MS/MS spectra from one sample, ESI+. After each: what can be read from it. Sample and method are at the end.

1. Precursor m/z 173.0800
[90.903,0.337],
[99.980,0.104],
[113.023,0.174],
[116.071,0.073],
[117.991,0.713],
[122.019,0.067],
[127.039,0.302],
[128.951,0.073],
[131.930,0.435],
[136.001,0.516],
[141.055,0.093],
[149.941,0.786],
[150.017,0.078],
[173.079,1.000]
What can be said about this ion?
Reads as inorganic or metal-containing ion. A better scan would help confirm this. RT 42 s.

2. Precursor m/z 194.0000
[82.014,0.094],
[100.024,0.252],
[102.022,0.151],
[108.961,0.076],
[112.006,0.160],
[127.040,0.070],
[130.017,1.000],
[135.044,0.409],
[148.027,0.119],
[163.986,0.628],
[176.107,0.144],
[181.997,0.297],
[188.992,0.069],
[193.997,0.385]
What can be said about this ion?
Fragments with one fitting formula: 127.040 C6H7O3+. Formula: undetermined. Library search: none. RT 43 s.

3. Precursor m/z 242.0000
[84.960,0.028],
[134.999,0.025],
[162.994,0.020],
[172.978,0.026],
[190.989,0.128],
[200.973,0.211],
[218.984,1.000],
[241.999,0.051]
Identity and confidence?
Reads as inorganic or metal-containing ion. RT 45 s.

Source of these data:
Source given for the study: environmental samples
MS platform: Q Exactive
Setting: coral reef, Moorea
Material: reef seawater dissolved organic matter (PPL extract)
Extract: solid-phase extraction (PPL)
Study: Environmental Metabolomics from coral reef DOM from Moorea
